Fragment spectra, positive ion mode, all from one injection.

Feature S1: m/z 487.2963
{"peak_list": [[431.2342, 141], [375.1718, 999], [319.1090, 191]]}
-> Tentatively CC(C)(C)c1cc2c(c(C(C)(C)C)c1)OP(=O)(O)Oc1c(cc(C(C)(C)C)cc1C(C)(C)C)C2 (C29H43O4P, [M+H]+). Class: Organic phosphoric acids and derivatives. Confidence 0.54. Elutes at 5.3 min.
Fragment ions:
319.1090 C17H20O4P+ loss of C12H24
375.1718 C21H28O4P+ loss of C8H16
431.2342 C25H36O4P+ loss of C4H8
Ranked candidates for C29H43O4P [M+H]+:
CC(C)(C)c1cc2c(c(C(C)(C)C)c1)OP(=O)(O)Oc1c(cc(C(C)(C)C)cc1C(C)(C)C)C2 (0.54)
CC(C)(C)c1ccc2c(C(C)(C)C)c1Cc1c(C(C)(C)C)ccc(c1C(C)(C)C)OP(=O)(O)O2 (0.04)
COP1(=O)Oc2c(cc(C(C)(C)C)cc2C(C)(C)C)-c2cc(C(C)(C)C)cc(C(C)(C)C)c2O1 (0.04)
CC(C)(C)c1cc2c(c(C(C)(C)C)c1)Cc1c(cc(C(C)(C)C)cc1C(C)(C)C)OP(=O)(O)O2 (0.04)
something else (0.34)

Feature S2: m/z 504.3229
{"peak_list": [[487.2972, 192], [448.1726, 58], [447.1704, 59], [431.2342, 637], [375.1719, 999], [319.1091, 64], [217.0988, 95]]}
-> Best ion formula, uncertain: C29H47NO4P+. Confidence 0.59. Elutes at 5.3 min.
Fragment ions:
217.0988 C10H18O3P+
319.1091 C17H20O4P+ loss of C12H27N
375.1719 C21H28O4P+ loss of C8H19N
431.2342 C25H36O4P+ loss of C4H11N
487.2972 C29H44O4P+ loss of NH3
Ranked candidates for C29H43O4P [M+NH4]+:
CC(C)(C)c1cc2c(c(C(C)(C)C)c1)OP(=O)(O)Oc1c(cc(C(C)(C)C)cc1C(C)(C)C)C2 (0.47)
something else (0.53)

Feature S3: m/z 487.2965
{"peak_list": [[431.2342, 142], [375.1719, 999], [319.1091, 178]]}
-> Tentatively CC(C)(C)c1cc2c(c(C(C)(C)C)c1)OP(=O)(O)Oc1c(cc(C(C)(C)C)cc1C(C)(C)C)C2 (C29H43O4P, [M+H]+). Class: Organic phosphoric acids and derivatives. Confidence 0.54. Elutes at 5.7 min.
Fragment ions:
319.1091 C17H20O4P+ loss of C12H24
375.1719 C21H28O4P+ loss of C8H16
431.2342 C25H36O4P+ loss of C4H8
Ranked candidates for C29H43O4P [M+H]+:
CC(C)(C)c1cc2c(c(C(C)(C)C)c1)OP(=O)(O)Oc1c(cc(C(C)(C)C)cc1C(C)(C)C)C2 (0.54)
CC(C)(C)c1ccc2c(C(C)(C)C)c1Cc1c(C(C)(C)C)ccc(c1C(C)(C)C)OP(=O)(O)O2 (0.04)
COP1(=O)Oc2c(cc(C(C)(C)C)cc2C(C)(C)C)-c2cc(C(C)(C)C)cc(C(C)(C)C)c2O1 (0.04)
CC(C)(C)c1cc2c(c(C(C)(C)C)c1)Cc1c(cc(C(C)(C)C)cc1C(C)(C)C)OP(=O)(O)O2 (0.04)
something else (0.34)

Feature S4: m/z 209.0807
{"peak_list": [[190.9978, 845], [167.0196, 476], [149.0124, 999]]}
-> Best ion formula, uncertain: C11H13O4+. This scan alone may not settle the call. Some main peaks are unassigned, so the spectrum may be mixed. Elutes at 5.7 min.

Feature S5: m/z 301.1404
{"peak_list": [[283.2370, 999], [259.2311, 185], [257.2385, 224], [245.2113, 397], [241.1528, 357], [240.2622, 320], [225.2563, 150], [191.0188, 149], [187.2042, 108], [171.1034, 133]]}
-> Best ion formula, uncertain: C16H22NaO4+. This scan alone may not settle the call. Elutes at 5.8 min.

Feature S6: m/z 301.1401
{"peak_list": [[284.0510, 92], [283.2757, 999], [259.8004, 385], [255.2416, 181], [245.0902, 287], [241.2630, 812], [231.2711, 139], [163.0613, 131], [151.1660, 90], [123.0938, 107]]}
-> The ion is C16H22NaO4+. Another ion of the same compound would help confirm this. Elutes at 6.2 min.

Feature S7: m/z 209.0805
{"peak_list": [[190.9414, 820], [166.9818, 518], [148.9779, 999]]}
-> Best ion formula, uncertain: C11H13O4+. Some main peaks are unassigned, so the spectrum may be mixed. Elutes at 6.5 min.

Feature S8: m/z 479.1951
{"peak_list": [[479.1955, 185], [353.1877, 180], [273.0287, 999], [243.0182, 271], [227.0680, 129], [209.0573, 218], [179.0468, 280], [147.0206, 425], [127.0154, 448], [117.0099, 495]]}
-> C21H37O8P2+; most likely C21H36O8P2 as [M+H]+. No structure assigned. Confidence 0.81. Elutes at 6.5 min.
Fragment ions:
127.0154 C2H8O4P+
147.0206 C5H8O3P+
179.0468 C6H12O4P+
209.0573 C7H14O5P+
243.0182 C6H13O6P2+
273.0287 C7H15O7P2+
353.1877 C19H30O4P+ loss of C2H7O4P
479.1955 C21H37O8P2+ precursor
Ranked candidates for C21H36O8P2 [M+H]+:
COP(=O)(OC)OCC1(CO)COP(Oc2ccc(C(C)(C)C)cc2C(C)(C)C)OC1 (in silico) (0.13)
something else (0.87)

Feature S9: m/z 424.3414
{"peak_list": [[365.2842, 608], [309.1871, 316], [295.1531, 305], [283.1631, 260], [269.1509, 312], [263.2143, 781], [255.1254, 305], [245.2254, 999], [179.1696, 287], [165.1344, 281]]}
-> Best ion formula, uncertain: C25H46NO4+. Elutes at 6.5 min.

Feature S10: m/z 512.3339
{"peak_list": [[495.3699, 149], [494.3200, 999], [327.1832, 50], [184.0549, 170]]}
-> Best ion formula, uncertain: C24H51NO8P+. Another ion of the same compound would help confirm this. Elutes at 6.6 min.

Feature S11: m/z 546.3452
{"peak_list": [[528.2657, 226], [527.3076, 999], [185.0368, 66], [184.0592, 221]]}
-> The ion is C28H51NO7P+. The selected precursor is its M+2 isotope peak. Elutes at 6.7 min.

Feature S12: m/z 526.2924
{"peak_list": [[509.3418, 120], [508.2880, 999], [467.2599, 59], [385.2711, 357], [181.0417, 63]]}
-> Best ion formula, uncertain: C30H36N7O2+. This scan alone may not settle the call. Elutes at 6.7 min.

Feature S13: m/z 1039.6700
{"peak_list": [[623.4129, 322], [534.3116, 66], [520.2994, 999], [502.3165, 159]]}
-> Best ion formula, uncertain: C52H101N2O14P2+. This scan alone may not settle the call. Some main peaks are unassigned, so the spectrum may be mixed. Elutes at 6.8 min.

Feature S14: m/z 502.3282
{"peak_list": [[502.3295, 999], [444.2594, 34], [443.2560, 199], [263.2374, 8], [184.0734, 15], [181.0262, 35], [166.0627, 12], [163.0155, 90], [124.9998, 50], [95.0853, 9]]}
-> Best ion formula, uncertain: C26H49NO6P+. Confidence 0.88. Elutes at 6.8 min.
Fragment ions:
95.0853 C7H11+
124.9998 C2H6O4P+
163.0155 C5H8O4P+
166.0627 C5H13NO3P+
181.0262 C5H10O5P+
184.0734 C5H15NO4P+
263.2374 C18H31O+
443.2560 C23H40O6P+ loss of C3H9N
502.3295 C26H49NO6P+ precursor

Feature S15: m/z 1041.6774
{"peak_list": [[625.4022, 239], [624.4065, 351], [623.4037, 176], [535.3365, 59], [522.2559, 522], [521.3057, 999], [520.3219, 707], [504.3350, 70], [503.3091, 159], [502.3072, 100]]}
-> Best ion formula, uncertain: C52H101N2O14P2+. The selected precursor is its M+2 isotope peak. Elutes at 6.8 min.

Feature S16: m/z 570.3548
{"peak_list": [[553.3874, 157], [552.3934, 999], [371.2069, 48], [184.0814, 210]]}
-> Best ion formula, uncertain: C30H53NO7P+. This scan alone may not settle the call. Some main peaks are unassigned, so the spectrum may be mixed. Elutes at 6.9 min.

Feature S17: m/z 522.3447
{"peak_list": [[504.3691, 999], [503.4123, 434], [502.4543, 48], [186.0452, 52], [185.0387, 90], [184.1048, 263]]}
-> The ion is C26H51NO7P+. The selected precursor is its M+2 isotope peak. Elutes at 6.9 min.

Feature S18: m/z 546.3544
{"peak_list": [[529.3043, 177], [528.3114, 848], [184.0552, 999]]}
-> The ion is C28H53NO7P+. This scan alone may not settle the call. Some main peaks are unassigned, so the spectrum may be mixed. Elutes at 7.0 min.

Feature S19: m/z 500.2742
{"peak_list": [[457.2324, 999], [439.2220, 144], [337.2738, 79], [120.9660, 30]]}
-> A weak lead: LPE 18:2, C23H44NO7P, [M+Na]+. Confidence 0.53. Elutes at 7.0 min.
Fragment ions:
337.2738 C21H37O3+ loss of C2H7NNaO4P
439.2220 C21H37NaO6P+ loss of C2H7NO
457.2324 C21H39NaO7P+ loss of C2H5N

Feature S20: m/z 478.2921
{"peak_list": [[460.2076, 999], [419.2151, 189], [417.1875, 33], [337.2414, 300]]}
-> The ion is C23H45NO7P+. This scan alone may not settle the call. Some main peaks are unassigned, so the spectrum may be mixed. Elutes at 7.1 min.

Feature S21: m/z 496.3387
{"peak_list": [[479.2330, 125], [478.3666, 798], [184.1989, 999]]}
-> Best ion formula, uncertain: C24H51NO7P+. Some main peaks are unassigned, so the spectrum may be mixed. Elutes at 7.1 min.

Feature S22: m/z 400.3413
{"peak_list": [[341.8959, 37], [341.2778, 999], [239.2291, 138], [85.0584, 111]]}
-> Best ion formula, uncertain: C23H46NO4+. Some main peaks are unassigned, so the spectrum may be mixed. Elutes at 7.2 min.

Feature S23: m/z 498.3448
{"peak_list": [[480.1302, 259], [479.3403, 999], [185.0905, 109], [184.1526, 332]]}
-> The ion is C24H51NO7P+. The selected precursor is its M+2 isotope peak. Elutes at 7.4 min.

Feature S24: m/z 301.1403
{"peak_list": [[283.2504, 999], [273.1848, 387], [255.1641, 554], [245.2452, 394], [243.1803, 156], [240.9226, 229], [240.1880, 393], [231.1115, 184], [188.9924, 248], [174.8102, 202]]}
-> The ion is C16H22NaO4+. Another ion of the same compound would help confirm this. Elutes at 7.4 min.

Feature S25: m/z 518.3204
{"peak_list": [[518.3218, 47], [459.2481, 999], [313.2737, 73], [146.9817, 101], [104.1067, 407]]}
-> Probably LPC 16:0, C24H50NO7P, as [M+Na]+. Confidence 0.73. Elutes at 7.5 min.
Fragment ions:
104.1067 C5H14NO+
146.9817 C2H5NaO4P+
313.2737 C19H37O3+
459.2481 C21H41NaO7P+ loss of C3H9N
518.3218 C24H50NNaO7P+ precursor

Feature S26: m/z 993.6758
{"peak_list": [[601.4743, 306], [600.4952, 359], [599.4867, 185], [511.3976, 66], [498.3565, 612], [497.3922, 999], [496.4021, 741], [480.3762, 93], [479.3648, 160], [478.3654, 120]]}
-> The ion is C48H101N2O14P2+. The selected precursor is its M+2 isotope peak. Confidence 0.92. Elutes at 7.5 min.

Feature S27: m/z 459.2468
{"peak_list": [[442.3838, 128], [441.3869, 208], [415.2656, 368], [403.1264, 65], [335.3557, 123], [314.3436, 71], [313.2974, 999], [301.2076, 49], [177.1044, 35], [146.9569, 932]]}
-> Best ion formula, uncertain: C21H41NaO7P+. This scan alone may not settle the call. Elutes at 7.5 min.

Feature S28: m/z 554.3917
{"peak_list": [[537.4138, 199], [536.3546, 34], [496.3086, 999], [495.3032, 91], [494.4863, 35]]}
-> Best ion formula, uncertain: C26H57N3O7P+. This scan alone may not settle the call. Some main peaks are unassigned, so the spectrum may be mixed. Elutes at 7.6 min.

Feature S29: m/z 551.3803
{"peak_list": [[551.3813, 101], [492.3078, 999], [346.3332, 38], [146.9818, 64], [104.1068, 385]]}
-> Mass differences fit C3H9N to 492.3078. Fragments with one fitting formula: 104.1068 C5H14NO+. Often a marker: 104.1068 (choline); isomers are possible. No confident formula. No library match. Elutes at 7.6 min.

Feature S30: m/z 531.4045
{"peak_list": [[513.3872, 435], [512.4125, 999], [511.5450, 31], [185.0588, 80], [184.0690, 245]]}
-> Best ion formula, uncertain: C33H55O5+. This scan alone may not settle the call. Some main peaks are unassigned, so the spectrum may be mixed. Elutes at 7.6 min.

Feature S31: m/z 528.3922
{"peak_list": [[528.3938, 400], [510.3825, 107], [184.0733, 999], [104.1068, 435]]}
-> Mass differences fit H2O to 510.3825. Fragments with one fitting formula: 104.1068 C5H14NO+. Often a marker: 104.1068 (choline); isomers are possible. No confident formula. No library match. Elutes at 7.6 min.

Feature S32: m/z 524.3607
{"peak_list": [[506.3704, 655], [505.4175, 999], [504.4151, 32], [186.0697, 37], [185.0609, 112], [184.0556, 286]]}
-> The ion is C26H53NO7P+. The selected precursor is its M+2 isotope peak. Elutes at 7.7 min.

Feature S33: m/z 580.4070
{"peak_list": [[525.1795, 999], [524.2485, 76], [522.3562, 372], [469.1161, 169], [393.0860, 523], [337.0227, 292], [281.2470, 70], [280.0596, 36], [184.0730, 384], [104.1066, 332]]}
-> Best ion formula, uncertain: C28H59N3O7P+. This scan alone may not settle the call. Some main peaks are unassigned, so the spectrum may be mixed. Elutes at 7.7 min.

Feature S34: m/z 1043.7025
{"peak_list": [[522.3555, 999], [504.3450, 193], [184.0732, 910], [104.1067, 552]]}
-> The ion is C52H105N2O14P2+. Class: Glycerophospholipids. Confidence 0.99. Elutes at 7.8 min.
Fragment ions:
104.1067 C5H14NO+
184.0732 C5H15NO4P+

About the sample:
Source: Homo sapiens
Instrument: LTQ Velos ETD
Study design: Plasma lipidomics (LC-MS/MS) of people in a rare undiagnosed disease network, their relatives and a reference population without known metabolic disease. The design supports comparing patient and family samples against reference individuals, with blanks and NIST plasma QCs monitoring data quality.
Method: LC-MS/MS lipidomics positive mode
Material: blood plasma
Clinical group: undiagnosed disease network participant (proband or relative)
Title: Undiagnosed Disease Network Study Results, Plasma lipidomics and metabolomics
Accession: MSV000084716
